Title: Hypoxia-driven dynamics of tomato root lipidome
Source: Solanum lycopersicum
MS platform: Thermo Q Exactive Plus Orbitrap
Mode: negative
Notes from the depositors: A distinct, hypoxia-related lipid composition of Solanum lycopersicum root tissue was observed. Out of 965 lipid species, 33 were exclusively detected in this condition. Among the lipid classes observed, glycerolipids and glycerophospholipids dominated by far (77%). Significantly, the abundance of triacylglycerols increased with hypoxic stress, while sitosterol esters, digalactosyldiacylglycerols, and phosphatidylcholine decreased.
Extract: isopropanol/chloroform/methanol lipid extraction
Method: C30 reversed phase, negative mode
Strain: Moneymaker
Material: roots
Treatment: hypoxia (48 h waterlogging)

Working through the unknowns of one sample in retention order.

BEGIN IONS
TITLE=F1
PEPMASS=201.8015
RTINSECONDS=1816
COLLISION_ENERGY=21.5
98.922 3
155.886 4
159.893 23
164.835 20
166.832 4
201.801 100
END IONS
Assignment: Reads as inorganic or metal-containing ion.

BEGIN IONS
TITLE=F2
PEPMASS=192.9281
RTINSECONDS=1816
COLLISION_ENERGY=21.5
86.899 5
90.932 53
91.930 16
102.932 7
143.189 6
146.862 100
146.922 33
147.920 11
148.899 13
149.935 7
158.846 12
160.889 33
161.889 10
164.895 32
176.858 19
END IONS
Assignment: Reads as inorganic or metal-containing ion. The spectrum may be mixed.

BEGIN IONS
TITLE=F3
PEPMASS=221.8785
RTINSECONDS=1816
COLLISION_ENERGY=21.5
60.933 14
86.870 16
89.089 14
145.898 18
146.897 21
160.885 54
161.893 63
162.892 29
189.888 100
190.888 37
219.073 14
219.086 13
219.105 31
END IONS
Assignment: Reads as inorganic or metal-containing ion.

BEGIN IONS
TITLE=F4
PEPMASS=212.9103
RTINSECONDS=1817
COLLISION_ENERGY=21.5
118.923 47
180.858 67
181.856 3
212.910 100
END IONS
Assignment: Reads as inorganic or metal-containing ion.

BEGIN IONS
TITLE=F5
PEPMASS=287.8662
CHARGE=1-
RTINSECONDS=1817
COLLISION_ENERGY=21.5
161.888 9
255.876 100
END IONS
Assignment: Reads as inorganic or metal-containing ion. This scan alone may not settle the call.

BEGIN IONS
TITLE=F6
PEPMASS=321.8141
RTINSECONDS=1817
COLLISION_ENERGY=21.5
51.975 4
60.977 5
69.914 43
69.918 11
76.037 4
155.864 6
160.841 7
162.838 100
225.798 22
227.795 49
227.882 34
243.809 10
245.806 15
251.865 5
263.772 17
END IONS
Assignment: Reads as inorganic or metal-containing ion.

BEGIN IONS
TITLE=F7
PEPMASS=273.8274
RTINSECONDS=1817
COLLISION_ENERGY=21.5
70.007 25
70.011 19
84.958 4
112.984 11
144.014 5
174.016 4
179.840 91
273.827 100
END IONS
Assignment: Reads as inorganic or metal-containing ion.

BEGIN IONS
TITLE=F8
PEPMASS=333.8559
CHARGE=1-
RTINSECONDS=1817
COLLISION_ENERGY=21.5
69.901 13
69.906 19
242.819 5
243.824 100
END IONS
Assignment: Reads as inorganic or metal-containing ion. This scan alone may not settle the call.

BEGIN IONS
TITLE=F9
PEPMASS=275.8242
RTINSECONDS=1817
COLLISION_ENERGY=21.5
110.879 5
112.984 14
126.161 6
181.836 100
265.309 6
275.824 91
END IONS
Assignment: Reads as inorganic or metal-containing ion.

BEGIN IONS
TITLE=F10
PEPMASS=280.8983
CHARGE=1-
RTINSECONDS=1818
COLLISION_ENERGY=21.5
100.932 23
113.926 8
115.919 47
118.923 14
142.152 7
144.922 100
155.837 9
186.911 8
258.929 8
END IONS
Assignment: Reads as inorganic or metal-containing ion.

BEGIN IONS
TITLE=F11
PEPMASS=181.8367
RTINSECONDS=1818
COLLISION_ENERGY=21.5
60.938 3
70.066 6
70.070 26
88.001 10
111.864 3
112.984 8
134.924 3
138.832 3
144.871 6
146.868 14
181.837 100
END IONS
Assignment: Reads as inorganic or metal-containing ion. This scan alone may not settle the call.

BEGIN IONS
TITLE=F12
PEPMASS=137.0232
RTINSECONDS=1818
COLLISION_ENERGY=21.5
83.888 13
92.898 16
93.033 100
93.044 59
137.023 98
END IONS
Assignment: Reads as inorganic or metal-containing ion. This scan alone may not settle the call. The spectrum may be mixed.

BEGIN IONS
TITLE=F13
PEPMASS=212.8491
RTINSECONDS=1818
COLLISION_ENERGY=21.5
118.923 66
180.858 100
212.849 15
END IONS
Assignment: Reads as inorganic or metal-containing ion. The spectrum may be mixed.

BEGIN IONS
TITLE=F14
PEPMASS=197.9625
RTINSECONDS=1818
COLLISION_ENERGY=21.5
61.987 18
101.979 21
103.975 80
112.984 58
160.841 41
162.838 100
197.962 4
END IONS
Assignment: Reads as inorganic or metal-containing ion. The spectrum may be mixed.

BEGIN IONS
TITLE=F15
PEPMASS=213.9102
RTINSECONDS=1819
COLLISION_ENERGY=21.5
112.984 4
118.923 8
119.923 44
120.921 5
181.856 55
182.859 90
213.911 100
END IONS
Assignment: Reads as inorganic or metal-containing ion.
